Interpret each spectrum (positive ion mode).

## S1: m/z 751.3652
vs (50-100%)	261.124, 263.139 [C14H19N2O3+], 489.231
s (20-50%)	166.090, 169.131, 197.131 [C15H17+], 262.125, 326.170, 360.194, 392.179, 461.239, 490.236, 751.361 [C38H51N6O10+ precursor]
m (5-20%)	167.093, 181.092 [C4H13N4O4+], 209.091 [C10H13N2O3+], 229.151, 233.133, 264.144, 281.148, 327.178, 361.193, 374.169, 393.193, 400.195, 409.235, 520.258, 588.298
Annotation: Tentatively CC(C)C(NC(=O)C1CCCN1C(=O)C(N)Cc1ccc(O)cc1)C(=O)NC(CCC(=O)O)C(=O)N1CCCC1C(=O)NC(Cc1ccccc1)C(=O)O or a related isomer (C38H50N6O10, [M+H]+). tR 170 s.
Ranked candidates for C38H50N6O10 [M+H]+: CC(C)C(NC(=O)C1CCCN1C(=O)C(N)Cc1ccc(O)cc1)C(=O)NC(CCC(=O)O)C(=O)N1CCCC1C(=O)NC(Cc1ccccc1)C(=O)O, p=52% | CC(C)C(NC(=O)C(N)Cc1ccc(O)cc1)C(=O)N1CCCC1C(=O)NC(CCC(=O)O)C(=O)N1CCCC1C(=O)NC(Cc1ccccc1)C(=O)O, p=11% | none of these, p=37%

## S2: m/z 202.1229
vs (50-100%)	159.068, 202.122 [C13H16NO+ precursor]
s (20-50%)	160.071
m (5-20%)	120.082 [C8H10N+ loss of C5H6O], 130.065 [C9H8N+ loss of C4H8O], 158.055, 162.048, 172.078, 184.078, 186.094
w (0-5%)	105.048, 131.057, 133.049, 146.049, 161.108, 173.078, 174.979, 200.113
Annotation: Tentatively 2-butyl-1H-quinolin-4-one, CCCCc1cc(=O)c2ccccc2[nH]1 (C13H15NO, [M+H]+). Likely class: Quinolines and derivatives. This scan alone may not settle the call. tR 172 s.
Ranked candidates for C13H15NO [M+H]+: 2-butyl-1H-quinolin-4-one, CCCCc1cc(=O)c2ccccc2[nH]1, p=65% | 2-(2-methylpropyl)-1H-quinolin-4-one, CC(C)Cc1cc(=O)c2ccccc2[nH]1, p=3% | none of these, p=32%

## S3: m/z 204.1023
vs (50-100%)	159.069, 172.076 [C11H10NO+ loss of CH4O]
s (20-50%)	202.121, 204.102 [C12H14NO2+ precursor]
m (5-20%)	117.049, 118.065 [C8H8N+ loss of C4H6O2], 144.044 [C9H6NO+ loss of C3H8O], 146.062 [C9H8NO+ loss of C3H6O], 158.060 [C10H8NO+ loss of C2H6O], 160.075, 161.082, 162.061, 175.065, 176.067, 186.083
w (0-5%)	86.094, 102.028, 105.043, 130.059, 145.050, 147.053, 155.018, 158.177, 173.073, 184.078
Annotation: Tentative composition C12H14NO2+. tR 169 s.
Ranked candidates for C12H13NO2 [M+H]+: 1-hydroxy-2-propylquinolin-4-one, CCCc1cc(=O)c2ccccc2n1O, p=29% | none of these, p=71%

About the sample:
Species: Pseudomonas aeruginosa
Instrument: microTOF LC
Study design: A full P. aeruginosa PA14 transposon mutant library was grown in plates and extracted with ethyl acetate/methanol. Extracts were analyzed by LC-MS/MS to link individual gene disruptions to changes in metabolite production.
Strain: PA14
Extract: ethyl acetate/methanol
Genotype: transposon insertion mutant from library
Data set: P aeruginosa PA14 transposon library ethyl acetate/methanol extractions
